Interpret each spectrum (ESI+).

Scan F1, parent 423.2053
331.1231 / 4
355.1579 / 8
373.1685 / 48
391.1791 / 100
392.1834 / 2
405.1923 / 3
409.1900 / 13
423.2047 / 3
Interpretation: Candidate ion formulas, none certain: C20H31N4O4S+ (score 0.09, explains 84%). Neutral losses: CH4O to 391.1791. RT = 10.6 min Collision energy 32.

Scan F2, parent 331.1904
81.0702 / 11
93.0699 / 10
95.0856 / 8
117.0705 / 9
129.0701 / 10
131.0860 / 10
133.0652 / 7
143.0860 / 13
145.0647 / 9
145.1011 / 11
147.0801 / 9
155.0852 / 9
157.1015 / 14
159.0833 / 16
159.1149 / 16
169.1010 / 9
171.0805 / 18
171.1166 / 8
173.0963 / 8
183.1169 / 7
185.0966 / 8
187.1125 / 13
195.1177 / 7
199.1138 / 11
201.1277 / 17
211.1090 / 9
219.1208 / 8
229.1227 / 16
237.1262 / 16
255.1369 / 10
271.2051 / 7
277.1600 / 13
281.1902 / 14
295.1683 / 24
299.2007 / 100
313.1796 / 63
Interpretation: The ion is C20H27O4+. RT = 10.6 min Collision energy 32.

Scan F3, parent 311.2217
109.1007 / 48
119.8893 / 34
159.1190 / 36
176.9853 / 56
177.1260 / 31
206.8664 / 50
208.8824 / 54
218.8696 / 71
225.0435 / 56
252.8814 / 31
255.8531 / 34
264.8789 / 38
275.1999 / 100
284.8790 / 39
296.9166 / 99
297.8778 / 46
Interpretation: The ion is C18H31O4+. This scan alone may not settle the call. Much of the strong signal is not assigned to this ion. RT = 10.7 min Collision energy 32.

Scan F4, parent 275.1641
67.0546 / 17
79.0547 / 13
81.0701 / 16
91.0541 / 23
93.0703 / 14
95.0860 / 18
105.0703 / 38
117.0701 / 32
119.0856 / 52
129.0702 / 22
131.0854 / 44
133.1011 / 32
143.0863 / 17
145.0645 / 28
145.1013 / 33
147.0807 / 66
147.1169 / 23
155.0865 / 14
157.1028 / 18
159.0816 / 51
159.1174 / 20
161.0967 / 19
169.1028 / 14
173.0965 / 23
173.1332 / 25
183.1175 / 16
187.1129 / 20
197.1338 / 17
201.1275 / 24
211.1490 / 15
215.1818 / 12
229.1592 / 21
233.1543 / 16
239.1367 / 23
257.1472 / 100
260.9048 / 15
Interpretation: The ion is C17H23O3+. RT = 10.7 min Collision energy 32.
Peaks: 67.0546 C5H7+; 79.0547 C6H7+ loss of C11H16O3; 81.0701 C6H9+ loss of C11H14O3; 91.0541 C7H7+ loss of C10H16O3; 93.0703 C7H9+ loss of C10H14O3; 95.0860 C7H11+ loss of C10H12O3; 105.0703 C8H9+ loss of C9H14O3; 117.0701 C9H9+ loss of C8H14O3; 119.0856 C9H11+ loss of C8H12O3; 129.0702 C10H9+ loss of C7H14O3; 131.0854 C10H11+ loss of C7H12O3; 133.1011 C10H13+ loss of C7H10O3; 143.0863 C11H11+ loss of C6H12O3; 145.0645 C10H9O+ loss of C7H14O2; 145.1013 C11H13+ loss of C6H10O3; 147.0807 C10H11O+ loss of C7H12O2; 147.1169 C11H15+ loss of C6H8O3; 155.0865 C12H11+ loss of C5H12O3; 159.1174 C12H15+ loss of C5H8O3; 161.0967 C11H13O+ loss of C6H10O2; 173.0965 C12H13O+ loss of C5H10O2; 173.1332 C13H17+ loss of C4H6O3; 183.1175 C14H15+ loss of C3H8O3; 201.1275 C14H17O+ loss of C3H6O2; 211.1490 C16H19+ loss of CH2O2 + H2O; 229.1592 C16H21O+ loss of CH2O2; 233.1543 C15H21O2+ loss of C2H2O

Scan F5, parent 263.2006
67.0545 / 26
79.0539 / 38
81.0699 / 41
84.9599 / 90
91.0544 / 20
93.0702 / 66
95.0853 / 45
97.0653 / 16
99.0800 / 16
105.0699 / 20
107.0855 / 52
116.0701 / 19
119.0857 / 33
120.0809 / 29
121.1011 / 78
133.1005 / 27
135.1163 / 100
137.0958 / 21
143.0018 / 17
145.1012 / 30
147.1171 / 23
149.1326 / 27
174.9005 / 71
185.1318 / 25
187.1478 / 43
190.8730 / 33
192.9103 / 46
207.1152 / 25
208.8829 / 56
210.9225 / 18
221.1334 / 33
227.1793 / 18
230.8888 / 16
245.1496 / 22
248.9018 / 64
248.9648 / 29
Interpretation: By mass alone: 149.1326 C11H17+, 147.1171 C11H15+, 145.1012 C11H13+, 137.0958 C9H13O+, 135.1163 C10H15+, 121.1011 C9H13+, 119.0857 C9H11+, 107.0855 C8H11+, 105.0699 C8H9+, 97.0653 C6H9O+, 95.0853 C7H11+, 93.0702 C7H9+, 91.0544 C7H7+, 81.0699 C6H9+, 79.0539 C6H7+, 67.0545 C5H7+. Possible markers: 91.0544 (benzyl or tropylium). The spectrum may be mixed. RT = 10.7 min Collision energy 32.

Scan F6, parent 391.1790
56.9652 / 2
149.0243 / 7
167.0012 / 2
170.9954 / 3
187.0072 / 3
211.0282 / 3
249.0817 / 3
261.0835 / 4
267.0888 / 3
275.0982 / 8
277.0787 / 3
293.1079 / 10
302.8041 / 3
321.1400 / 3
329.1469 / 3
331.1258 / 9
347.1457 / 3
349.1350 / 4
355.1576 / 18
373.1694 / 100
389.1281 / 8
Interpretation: Neutral losses: H2O to 373.1694. The spectrum may be mixed. RT = 10.7 min Collision energy 32.

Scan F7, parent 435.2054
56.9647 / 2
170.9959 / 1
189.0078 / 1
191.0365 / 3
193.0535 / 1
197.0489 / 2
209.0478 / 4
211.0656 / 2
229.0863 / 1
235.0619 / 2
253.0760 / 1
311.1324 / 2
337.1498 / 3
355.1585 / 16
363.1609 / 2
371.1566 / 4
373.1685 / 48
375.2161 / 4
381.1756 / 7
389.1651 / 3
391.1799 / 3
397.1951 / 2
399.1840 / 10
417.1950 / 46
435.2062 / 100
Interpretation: Candidate ion formulas, none certain: C21H31N4O4S+ (score 0.13, explains 90%). Neutral losses: H2O to 417.1950, 2 H2O to 399.1840. RT = 10.7 min Collision energy 32.

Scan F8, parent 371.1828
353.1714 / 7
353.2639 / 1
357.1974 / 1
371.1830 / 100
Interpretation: Best ion formula, uncertain: C20H28NaO5+. RT = 10.6 min Collision energy 32.
Peaks: 353.1714 C20H26NaO4+ loss of H2O; 371.1830 precursor

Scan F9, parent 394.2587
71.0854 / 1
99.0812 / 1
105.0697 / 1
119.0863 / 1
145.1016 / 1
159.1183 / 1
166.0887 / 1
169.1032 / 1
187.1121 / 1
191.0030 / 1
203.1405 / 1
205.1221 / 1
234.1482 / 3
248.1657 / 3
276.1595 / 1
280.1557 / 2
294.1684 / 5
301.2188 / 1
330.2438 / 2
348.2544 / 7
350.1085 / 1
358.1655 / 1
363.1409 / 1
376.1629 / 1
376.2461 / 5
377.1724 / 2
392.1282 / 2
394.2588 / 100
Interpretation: Best ion formula, uncertain: C22H36NO5+. This scan alone may not settle the call. RT = 10.7 min Collision energy 32.

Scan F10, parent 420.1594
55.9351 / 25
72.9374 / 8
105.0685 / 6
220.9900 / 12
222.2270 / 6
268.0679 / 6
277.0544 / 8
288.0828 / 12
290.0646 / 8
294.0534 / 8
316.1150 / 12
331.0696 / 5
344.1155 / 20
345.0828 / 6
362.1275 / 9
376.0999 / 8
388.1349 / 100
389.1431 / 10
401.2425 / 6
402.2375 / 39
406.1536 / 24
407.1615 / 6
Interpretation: Probably not a sample metabolite as such: iron adduct ion, FeC18H35NO4Cl+. This scan alone may not settle the call. RT = 10.7 min Collision energy 32.

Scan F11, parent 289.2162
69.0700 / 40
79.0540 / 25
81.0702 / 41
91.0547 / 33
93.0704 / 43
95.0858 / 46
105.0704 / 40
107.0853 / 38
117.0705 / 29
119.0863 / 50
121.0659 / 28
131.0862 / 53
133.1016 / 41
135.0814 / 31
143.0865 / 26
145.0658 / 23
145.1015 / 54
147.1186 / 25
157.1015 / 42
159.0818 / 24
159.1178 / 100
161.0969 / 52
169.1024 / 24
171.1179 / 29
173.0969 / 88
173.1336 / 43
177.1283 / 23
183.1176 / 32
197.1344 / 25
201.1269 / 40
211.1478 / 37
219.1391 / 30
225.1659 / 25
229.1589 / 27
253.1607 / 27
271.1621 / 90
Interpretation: By mass alone: 157.1015 C12H13+, 145.1015 C11H13+, 133.1016 C10H13+, 117.0705 C9H9+, 107.0853 C8H11+, 105.0704 C8H9+, 95.0858 C7H11+, 93.0704 C7H9+, 91.0547 C7H7+, 81.0702 C6H9+, 79.0540 C6H7+, 69.0700 C5H9+. Possible markers: 91.0547 (benzyl or tropylium). RT = 10.7 min Collision energy 32.

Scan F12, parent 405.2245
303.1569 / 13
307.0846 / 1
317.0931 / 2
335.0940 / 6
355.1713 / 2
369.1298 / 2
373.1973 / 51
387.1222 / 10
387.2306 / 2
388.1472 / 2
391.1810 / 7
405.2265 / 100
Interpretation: Likely formula C21H34O6 ([M+Na]+, ion C21H34NaO6+). RT = 10.7 min Collision energy 32.

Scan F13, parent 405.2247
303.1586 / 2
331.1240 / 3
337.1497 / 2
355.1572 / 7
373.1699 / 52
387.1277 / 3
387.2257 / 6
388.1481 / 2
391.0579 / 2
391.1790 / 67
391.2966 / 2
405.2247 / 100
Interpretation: Best ion formula, uncertain: C21H34NaO6+. This scan alone may not settle the call. Much of the strong signal is not assigned to this ion. RT = 10.6 min Collision energy 32.

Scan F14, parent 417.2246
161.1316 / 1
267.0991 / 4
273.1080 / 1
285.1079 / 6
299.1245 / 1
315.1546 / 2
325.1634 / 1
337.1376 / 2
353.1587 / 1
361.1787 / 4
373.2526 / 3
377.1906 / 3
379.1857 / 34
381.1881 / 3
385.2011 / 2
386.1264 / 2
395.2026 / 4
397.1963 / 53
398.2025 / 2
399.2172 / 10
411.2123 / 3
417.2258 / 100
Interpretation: Best ion formula, uncertain: C22H34NaO6+. This scan alone may not settle the call. The spectrum may be mixed. RT = 10.6 min Collision energy 32.

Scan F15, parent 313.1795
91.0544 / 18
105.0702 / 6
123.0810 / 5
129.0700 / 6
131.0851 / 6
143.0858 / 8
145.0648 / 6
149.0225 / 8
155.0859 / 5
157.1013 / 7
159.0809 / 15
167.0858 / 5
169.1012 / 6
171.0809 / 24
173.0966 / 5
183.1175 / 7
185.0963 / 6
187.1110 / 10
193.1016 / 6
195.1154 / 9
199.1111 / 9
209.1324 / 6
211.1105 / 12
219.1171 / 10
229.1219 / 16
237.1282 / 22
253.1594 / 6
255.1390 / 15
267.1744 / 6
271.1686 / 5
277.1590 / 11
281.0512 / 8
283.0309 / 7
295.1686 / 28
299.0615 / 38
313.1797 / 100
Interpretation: Neutral losses: H2O to 295.1686, 2 H2O to 277.1590, CH2O2 to 267.1744, C2H4O2 to 253.1594. By mass alone: 169.1012 C13H13+, 157.1013 C12H13+, 155.0859 C12H11+, 143.0858 C11H11+, 131.0851 C10H11+, 129.0700 C10H9+, 123.0810 C8H11O+, 105.0702 C8H9+, 91.0544 C7H7+. Possible markers: 91.0544 (benzyl or tropylium). RT = 10.7 min Collision energy 32.

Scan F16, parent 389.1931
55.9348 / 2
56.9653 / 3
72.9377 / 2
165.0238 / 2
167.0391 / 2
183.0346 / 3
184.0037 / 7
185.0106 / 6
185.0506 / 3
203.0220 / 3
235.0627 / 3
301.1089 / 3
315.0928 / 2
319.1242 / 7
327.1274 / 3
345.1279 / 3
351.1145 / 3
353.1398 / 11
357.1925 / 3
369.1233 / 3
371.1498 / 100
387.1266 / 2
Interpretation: Best ion formula, uncertain: C20H30NaO6+. Another ion of the same compound would help confirm this. Much of the strong signal is not assigned to this ion. The spectrum may be mixed. RT = 10.7 min Collision energy 32.

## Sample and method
Sample origin: Homo sapiens
Mass spectrometer: Thermo Q Exactive HF-X Orbitrap
Sample metadata: clinical group: normal semen quality; birth outcome: Not-live birth; material: seminal plasma; seminal quality: NSQ
Study: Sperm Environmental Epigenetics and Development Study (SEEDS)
